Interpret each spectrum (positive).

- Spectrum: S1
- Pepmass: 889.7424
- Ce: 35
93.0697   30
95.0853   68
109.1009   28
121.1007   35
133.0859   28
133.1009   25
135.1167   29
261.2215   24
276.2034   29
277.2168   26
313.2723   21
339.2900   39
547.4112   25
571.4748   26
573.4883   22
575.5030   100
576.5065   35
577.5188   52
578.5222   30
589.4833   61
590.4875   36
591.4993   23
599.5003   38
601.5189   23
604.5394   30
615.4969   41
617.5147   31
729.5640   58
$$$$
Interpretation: Small ions: 109.1009 C8H13+, 95.0853 C7H11+, 93.0697 C7H9+. RT = 552 s

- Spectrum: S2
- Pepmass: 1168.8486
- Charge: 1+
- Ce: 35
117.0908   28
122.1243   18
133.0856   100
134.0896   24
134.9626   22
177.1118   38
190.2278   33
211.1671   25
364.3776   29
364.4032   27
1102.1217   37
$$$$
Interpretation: Tentative composition C58H122NO21+. RT = 527 s

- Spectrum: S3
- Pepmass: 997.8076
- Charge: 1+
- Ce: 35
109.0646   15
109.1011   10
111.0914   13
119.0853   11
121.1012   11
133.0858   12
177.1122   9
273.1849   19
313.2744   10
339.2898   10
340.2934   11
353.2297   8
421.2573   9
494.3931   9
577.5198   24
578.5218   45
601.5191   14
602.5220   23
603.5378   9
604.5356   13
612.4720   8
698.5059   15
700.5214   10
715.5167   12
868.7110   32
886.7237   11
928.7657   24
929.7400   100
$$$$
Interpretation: Small ions: 119.0853 C9H11+, 111.0914 C6H11N2+, 109.1011 C8H13+, 109.0646 C7H9O+. RT = 549 s

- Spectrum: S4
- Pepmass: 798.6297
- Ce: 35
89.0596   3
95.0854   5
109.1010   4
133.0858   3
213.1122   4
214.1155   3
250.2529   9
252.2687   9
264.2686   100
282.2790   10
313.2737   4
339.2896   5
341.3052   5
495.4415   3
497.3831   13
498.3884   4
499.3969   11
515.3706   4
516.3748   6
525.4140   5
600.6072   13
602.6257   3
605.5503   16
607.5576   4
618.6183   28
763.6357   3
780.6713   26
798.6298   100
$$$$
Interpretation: Tentative composition C48H86NaO7+. What was isolated is the M+1 isotope of that ion. The spectrum may be mixed. RT = 575 s

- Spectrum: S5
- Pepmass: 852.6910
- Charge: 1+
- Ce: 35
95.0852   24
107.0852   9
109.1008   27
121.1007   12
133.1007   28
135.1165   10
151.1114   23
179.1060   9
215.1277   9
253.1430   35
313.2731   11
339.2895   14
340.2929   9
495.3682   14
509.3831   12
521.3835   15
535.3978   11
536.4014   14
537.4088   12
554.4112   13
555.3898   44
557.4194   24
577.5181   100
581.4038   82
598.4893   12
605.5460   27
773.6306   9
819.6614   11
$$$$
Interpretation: Small ions: 151.1114 C10H15O+, 109.1008 C8H13+, 107.0852 C8H11+, 95.0852 C7H11+. RT = 528 s

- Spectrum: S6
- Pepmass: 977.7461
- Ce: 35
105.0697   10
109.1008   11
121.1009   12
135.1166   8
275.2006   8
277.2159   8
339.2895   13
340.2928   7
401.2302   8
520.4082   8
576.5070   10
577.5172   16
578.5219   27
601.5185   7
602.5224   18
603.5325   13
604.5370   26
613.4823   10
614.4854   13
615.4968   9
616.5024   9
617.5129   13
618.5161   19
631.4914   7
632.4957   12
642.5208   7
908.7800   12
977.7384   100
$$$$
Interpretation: Small ions: 109.1008 C8H13+, 105.0697 C8H9+. The spectrum may be mixed. RT = 546 s

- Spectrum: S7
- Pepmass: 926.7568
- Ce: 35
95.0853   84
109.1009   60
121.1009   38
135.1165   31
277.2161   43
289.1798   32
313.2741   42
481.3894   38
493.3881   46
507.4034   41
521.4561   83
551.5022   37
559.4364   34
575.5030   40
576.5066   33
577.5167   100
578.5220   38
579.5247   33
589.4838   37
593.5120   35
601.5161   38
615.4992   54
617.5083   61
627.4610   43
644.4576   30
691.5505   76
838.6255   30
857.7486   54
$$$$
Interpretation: Small ions: 109.1009 C8H13+, 95.0853 C7H11+. The spectrum may be mixed. RT = 543 s

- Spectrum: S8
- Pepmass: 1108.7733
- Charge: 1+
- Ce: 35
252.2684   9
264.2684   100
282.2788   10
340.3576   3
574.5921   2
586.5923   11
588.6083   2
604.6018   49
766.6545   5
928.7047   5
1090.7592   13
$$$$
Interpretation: Likely formula C58H109NO18 ([M+H]+, ion C58H110NO18+). Class: Sphingolipids. RT = 521 s.
Peaks:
- 1090.7592 = C58H108NO17+ (loss of H2O)
- 928.7047 = C52H98NO12+
- 766.6545 = C46H88NO7+
- 282.2788 = C18H36NO+
- 264.2684 = C18H34N+
- 252.2684 = C17H34N+
Ranked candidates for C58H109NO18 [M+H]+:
- CCCCCCCCCCCCCC=CC(O)C(COC1OC(CO)C(OC2OC(CO)C(OC3OC(CO)C(O)C(O)C3O)C(O)C2O)C(O)C1O)NC(=O)CCCCCCCCCCCCCCCCCCCCC, p=0.29
- CCCCCCCCCCCCCC=CC(O)C(COC1OC(COC2OC(CO)C(OC3OC(CO)C(O)C(O)C3O)C(O)C2O)C(O)C(O)C1O)NC(=O)CCCCCCCCCCCCCCCCCCCCC, p=0.10
- iGb3Cer d18:1/22:0, CCCCCCCCCCCCCC=CC(O)C(COC1OC(CO)C(OC2OC(CO)C(O)C(OC3OC(CO)C(O)C(O)C3O)C2O)C(O)C1O)NC(=O)CCCCCCCCCCCCCCCCCCCCC, p=0.06
- something else, p=0.55

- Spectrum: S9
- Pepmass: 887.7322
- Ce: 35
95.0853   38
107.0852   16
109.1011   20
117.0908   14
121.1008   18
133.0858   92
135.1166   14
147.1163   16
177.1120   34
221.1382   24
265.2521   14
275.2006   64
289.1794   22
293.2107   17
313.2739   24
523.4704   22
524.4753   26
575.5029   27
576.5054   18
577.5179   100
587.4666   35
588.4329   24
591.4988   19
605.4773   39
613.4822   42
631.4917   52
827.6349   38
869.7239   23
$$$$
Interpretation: Tentative composition C55H99O8+. Another ion of the same compound would help confirm this. The spectrum may be mixed. RT = 542 s.
Peaks:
- 869.7239 = C55H97O7+ (loss of H2O)
- 631.4917 = C39H67O6+
- 613.4822 = C39H65O5+
- 605.4773 = C37H65O6+
- 591.4988 = C37H67O5+
- 587.4666 = C37H63O5+
- 577.5179 = C37H69O4+
- 575.5029 = C37H67O4+
- 523.4704 = C33H63O4+
- 313.2739 = C19H37O3+
- 293.2107 = C18H29O3+
- 289.1794 = C18H25O3+
- 275.2006 = C18H27O2+
- 265.2521 = C18H33O+
- 147.1163 = C11H15+
- 117.0908 = C6H13O2+
- 109.1011 = C8H13+
- 107.0852 = C8H11+
- 95.0853 = C7H11+

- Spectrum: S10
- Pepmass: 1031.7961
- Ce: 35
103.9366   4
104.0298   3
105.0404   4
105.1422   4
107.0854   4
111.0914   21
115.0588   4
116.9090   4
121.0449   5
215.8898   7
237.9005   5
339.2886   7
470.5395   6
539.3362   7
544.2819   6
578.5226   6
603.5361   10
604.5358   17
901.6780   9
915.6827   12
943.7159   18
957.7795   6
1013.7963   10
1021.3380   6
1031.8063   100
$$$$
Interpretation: Small ions: 111.0914 C6H11N2+, 107.0854 C8H11+. RT = 510 s

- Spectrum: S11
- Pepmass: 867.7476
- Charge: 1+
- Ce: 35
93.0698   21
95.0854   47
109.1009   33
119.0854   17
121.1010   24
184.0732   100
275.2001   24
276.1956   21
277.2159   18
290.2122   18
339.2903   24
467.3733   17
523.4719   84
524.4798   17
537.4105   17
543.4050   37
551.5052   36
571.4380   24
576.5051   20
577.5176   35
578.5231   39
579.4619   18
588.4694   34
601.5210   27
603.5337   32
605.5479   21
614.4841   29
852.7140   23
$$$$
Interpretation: Small ions: 119.0854 C9H11+, 109.1009 C8H13+, 95.0854 C7H11+, 93.0698 C7H9+. The spectrum may be mixed. RT = 572 s

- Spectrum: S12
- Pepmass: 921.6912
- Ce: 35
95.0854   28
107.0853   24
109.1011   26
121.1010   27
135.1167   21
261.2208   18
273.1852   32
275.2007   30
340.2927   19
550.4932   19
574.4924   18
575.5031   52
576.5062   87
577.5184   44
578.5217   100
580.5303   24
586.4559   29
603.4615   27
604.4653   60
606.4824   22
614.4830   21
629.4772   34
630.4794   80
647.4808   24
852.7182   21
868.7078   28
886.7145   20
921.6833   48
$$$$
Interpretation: Small ions: 109.1011 C8H13+, 107.0853 C8H11+, 95.0854 C7H11+. The spectrum may be mixed. RT = 540 s

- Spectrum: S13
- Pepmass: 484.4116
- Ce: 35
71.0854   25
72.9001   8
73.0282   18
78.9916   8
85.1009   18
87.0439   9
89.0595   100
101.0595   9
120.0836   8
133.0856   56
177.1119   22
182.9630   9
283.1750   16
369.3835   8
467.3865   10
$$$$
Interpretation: Small ions: 101.0595 C5H9O2+, 89.0595 C4H9O2+, 87.0439 C4H7O2+, 85.1009 C6H13+, 73.0282 C3H5O2+, 71.0854 C5H11+. Possible markers: 89.0595 (polyethylene glycol unit). RT = 554 s

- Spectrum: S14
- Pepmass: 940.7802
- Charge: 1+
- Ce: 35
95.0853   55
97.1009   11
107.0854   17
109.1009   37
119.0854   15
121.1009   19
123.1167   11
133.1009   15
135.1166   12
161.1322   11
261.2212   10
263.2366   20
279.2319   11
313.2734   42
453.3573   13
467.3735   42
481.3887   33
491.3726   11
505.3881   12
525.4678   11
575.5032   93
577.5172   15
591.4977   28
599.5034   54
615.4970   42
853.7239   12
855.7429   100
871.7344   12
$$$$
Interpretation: Small ions: 161.1322 C12H17+, 123.1167 C9H15+, 119.0854 C9H11+, 109.1009 C8H13+, 107.0854 C8H11+, 97.1009 C7H13+, 95.0853 C7H11+. RT = 523 s

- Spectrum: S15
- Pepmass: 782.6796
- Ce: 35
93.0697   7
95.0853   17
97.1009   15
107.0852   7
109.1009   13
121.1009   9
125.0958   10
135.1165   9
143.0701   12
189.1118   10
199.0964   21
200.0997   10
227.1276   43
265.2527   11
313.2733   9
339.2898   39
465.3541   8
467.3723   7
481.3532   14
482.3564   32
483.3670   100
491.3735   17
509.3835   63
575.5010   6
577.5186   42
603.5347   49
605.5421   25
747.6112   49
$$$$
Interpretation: Small ions: 143.0701 C7H11O3+, 125.0958 C8H13O+, 109.1009 C8H13+, 107.0852 C8H11+, 97.1009 C7H13+, 95.0853 C7H11+, 93.0697 C7H9+. RT = 539 s

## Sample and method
Species: Homo sapiens
Mass spectrometer: Obitrap ID-X Tribrid
Sample: material: tibial bone; time: 872 days post-mortem; decomposition stage: Skeletonised; clinical group: deceased body donor; method: reversed-phase C18, positive ESI, lipidomics
Project: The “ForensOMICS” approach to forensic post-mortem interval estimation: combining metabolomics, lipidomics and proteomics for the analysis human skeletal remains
